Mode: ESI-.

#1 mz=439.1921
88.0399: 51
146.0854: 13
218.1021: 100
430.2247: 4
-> Ranked ion formulas (unconfirmed): C17H31N2O11- (score 0.13, explains 92%). By mass alone: 88.0399 C3H6NO2-. It comes off at 4.4 min.

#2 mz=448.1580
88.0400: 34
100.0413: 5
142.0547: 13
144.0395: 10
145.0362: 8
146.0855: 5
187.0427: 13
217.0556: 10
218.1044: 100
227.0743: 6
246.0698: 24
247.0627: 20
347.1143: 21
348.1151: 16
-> By mass alone: 100.0413 C4H6NO2-, 88.0400 C3H6NO2-. It comes off at 4.5 min.

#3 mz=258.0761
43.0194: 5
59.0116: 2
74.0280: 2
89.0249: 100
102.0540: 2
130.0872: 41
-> Ranked ion formulas (unconfirmed): C14H12NO4- (score 0.68, explains 68%); C7H17NO7P- (score 0.16, explains 79%). If right, neutral C14H13NO4, [M-H]-. Assuming C14H12NO4-: peaks explained: 89.0249 C3H5O3-, 43.0194 C2H3O-. It comes off at 4.4 min.

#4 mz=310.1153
43.0194: 3
59.0127: 12 "C2H3O2-"
71.0163: 6
89.0235: 100 "C3H5O3-"
130.0888: 16
-> Ion C11H20NO9-, likely [M-H]- of C11H21NO9; structure open. It comes off at 4.5 min.

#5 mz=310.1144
43.0203: 6
59.0138: 24 "C2H3O2-"
71.0139: 13 "C3H3O2-"
89.0262: 100
100.0412: 2
101.0232: 2
113.0271: 2
130.0872: 30 "C6H12NO2-"
-> Ion formula probably C11H20NO9-. It comes off at 4.4 min.

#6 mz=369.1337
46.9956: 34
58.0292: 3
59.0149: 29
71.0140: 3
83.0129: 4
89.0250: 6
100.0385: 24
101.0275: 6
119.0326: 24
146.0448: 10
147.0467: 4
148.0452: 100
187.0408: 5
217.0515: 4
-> By mass alone: 89.0250 C3H5O3-, 59.0149 C2H3O2-. It comes off at 4.5 min.

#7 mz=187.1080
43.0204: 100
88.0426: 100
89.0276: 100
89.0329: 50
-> The ion is C8H15N2O3-. This scan alone may not settle the call. It comes off at 4.5 min.

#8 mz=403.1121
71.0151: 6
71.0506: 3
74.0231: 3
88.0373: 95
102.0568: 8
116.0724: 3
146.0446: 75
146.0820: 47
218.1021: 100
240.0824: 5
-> By mass alone: 146.0820 C6H12NO3-, 102.0568 C4H8NO2-, 71.0151 C3H3O2-. It comes off at 4.4 min.

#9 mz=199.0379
78.9591: 100 "O3P-"
96.9759: 3
99.9260: 3
124.9999: 8 "C2H6O4P- (C3H6O2 lost)"
152.9942: 3
-> Ion C5H12O6P-, likely [M-H]- of C5H13O6P; structure open. This scan alone may not settle the call. It comes off at 4.4 min.
Structure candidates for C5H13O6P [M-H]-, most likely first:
  26% 2,3-dihydroxypropyl ethyl hydrogen phosphate, CCOP(=O)(O)OCC(O)CO
  24% 1,3-dihydroxypropan-2-yl ethyl hydrogen phosphate, CCOP(=O)(O)OC(CO)CO
  50% not listed

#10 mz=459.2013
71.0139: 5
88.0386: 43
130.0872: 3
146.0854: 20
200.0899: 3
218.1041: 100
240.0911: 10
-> Probably not a sample metabolite as such: magnesium adduct ion, MgC16H36N2O9Cl-. It comes off at 4.5 min.

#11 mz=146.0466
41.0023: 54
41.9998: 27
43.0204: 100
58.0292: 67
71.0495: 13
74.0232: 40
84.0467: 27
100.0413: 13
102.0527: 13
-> The ion is C5H8NO4-. Possibly formed in the source. It comes off at 4.5 min.

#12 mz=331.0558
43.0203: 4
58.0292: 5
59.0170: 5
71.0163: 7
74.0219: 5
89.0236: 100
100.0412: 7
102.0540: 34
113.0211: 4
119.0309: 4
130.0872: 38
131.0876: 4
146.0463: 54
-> By mass alone: 100.0412 C4H6NO2-, 89.0236 C3H5O3-, 58.0292 C2H4NO-. Possible markers: 89.0236 (lactate). It comes off at 4.4 min.

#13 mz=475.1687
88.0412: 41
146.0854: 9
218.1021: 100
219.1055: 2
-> Ranked ion formulas (unconfirmed): C18H27N4O11- (score 0.11, explains 100%). By mass alone: 88.0412 C3H6NO2-. It comes off at 4.4 min.

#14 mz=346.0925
71.0151: 4 "C3H3O2-"
71.0506: 6 "C4H7O-"
88.0399: 100 "C3H6NO2-"
89.0249: 7 "C3H5O3-"
146.0463: 4 "C5H8NO4-"
146.0803: 48
218.1041: 48 "C9H16NO5-"
-> Ion formula probably C11H21ClNO9-. This ion alone may not settle the call. It comes off at 4.5 min.

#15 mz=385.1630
59.0148: 10 "C2H3O2-"
72.0084: 7 "C2H2NO2-"
89.0249: 11 "C3H5O3-"
100.0398: 11 "C4H6NO2-"
101.0246: 3
103.0543: 6 "C8H7-"
119.0370: 11 "C7H5NO-•"
147.0448: 27 "C9H7O2-"
164.0712: 100 "C9H10NO2-"
165.0716: 2
-> Ion formula probably C17H25N2O8-. It comes off at 4.5 min.

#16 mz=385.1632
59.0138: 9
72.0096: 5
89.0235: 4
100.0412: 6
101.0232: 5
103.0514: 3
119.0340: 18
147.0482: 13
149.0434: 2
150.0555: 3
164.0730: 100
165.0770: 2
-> Ion formula probably C17H25N2O8-. It comes off at 4.5 min.

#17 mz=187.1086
43.0157: 25
88.0399: 50 "C3H6NO2- (C5H9NO lost)"
89.0249: 100 "C3H5O3- (C5H10N2 lost)"
115.0844: 25
-> Ion C8H15N2O3-, likely [M-H]- of C8H16N2O3; structure open. It comes off at 4.5 min.
Structure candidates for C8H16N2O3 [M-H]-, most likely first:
  30% Val-L-Ala, CC(NC(=O)C(N)C(C)C)C(=O)O
  4% CC(C)CC(=O)NNC(=O)C(C)O (in silico)
  66% not listed

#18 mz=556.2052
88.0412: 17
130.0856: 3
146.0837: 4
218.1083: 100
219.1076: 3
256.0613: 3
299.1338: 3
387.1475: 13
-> By mass alone: 88.0412 C3H6NO2-. It comes off at 4.4 min.

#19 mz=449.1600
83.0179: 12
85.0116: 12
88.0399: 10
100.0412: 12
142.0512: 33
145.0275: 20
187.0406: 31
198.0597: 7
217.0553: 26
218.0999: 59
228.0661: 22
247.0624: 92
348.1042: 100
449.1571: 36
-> By mass alone: 142.0512 C6H8NO3-, 100.0412 C4H6NO2-, 88.0399 C3H6NO2-. It comes off at 4.5 min.

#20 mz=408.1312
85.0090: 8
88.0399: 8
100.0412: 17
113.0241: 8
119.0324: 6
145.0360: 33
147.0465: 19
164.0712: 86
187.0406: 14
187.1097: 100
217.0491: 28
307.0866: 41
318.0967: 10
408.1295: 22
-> By mass alone: 113.0241 C5H5O3-, 100.0412 C4H6NO2-, 88.0399 C3H6NO2-. It comes off at 4.5 min.

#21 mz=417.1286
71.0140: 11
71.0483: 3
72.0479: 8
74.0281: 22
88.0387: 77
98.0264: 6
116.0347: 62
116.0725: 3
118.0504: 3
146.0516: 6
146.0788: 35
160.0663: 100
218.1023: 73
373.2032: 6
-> By mass alone: 116.0347 C4H6NO3-, 71.0140 C3H3O2-. It comes off at 4.5 min.

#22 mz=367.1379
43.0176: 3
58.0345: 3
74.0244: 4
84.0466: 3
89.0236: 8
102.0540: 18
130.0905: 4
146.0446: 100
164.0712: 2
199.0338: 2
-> By mass alone: 89.0236 C3H5O3-. It comes off at 4.4 min.

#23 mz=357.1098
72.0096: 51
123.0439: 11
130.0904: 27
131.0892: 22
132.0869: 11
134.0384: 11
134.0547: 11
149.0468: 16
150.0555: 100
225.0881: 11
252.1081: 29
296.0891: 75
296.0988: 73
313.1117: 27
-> Ion formula probably C18H17N2O6-. It comes off at 4.5 min.

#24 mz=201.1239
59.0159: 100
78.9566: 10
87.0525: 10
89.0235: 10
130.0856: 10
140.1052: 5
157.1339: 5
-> The ion is C9H17N2O3-. This scan alone may not settle the call. Much of the strong signal is not assigned to this ion. It comes off at 4.5 min.

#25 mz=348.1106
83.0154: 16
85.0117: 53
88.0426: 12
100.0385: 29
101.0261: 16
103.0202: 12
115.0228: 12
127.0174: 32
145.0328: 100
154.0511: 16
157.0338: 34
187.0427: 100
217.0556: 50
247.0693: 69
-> Neutral losses: C8H13NO5 to 145.0328. It comes off at 4.5 min.

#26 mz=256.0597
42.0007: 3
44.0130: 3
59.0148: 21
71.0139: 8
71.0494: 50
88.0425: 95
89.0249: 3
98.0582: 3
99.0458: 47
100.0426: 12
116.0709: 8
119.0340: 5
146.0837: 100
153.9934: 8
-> Ion formula probably C8H15ClNO6-. This scan alone may not settle the call. It comes off at 4.5 min.

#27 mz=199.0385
59.0127: 4
78.9591: 100 "O3P-"
124.9983: 12
-> Ion formula probably C5H12O6P-. It comes off at 4.5 min.

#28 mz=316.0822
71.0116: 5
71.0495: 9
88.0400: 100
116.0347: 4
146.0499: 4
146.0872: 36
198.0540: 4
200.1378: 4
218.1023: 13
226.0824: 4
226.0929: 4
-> Ranked ion formulas (unconfirmed): C9H19NO9P- (score 0.08, explains 76%). By mass alone: 88.0400 C3H6NO2-. It comes off at 4.5 min.

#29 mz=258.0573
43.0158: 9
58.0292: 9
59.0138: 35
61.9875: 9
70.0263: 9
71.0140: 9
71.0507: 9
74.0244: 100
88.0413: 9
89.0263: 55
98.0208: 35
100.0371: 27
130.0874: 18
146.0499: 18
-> Ion formula probably C8H15ClNO6-. Likely class: Organooxygen compounds. What was isolated is the M+2 isotope of that ion. It comes off at 4.5 min.

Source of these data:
Organism or sample type: Homo sapiens
Instrument: ABI Sciex 6600 TripleTOF
Genotype: wild type
Material: Cultured cells
Strain: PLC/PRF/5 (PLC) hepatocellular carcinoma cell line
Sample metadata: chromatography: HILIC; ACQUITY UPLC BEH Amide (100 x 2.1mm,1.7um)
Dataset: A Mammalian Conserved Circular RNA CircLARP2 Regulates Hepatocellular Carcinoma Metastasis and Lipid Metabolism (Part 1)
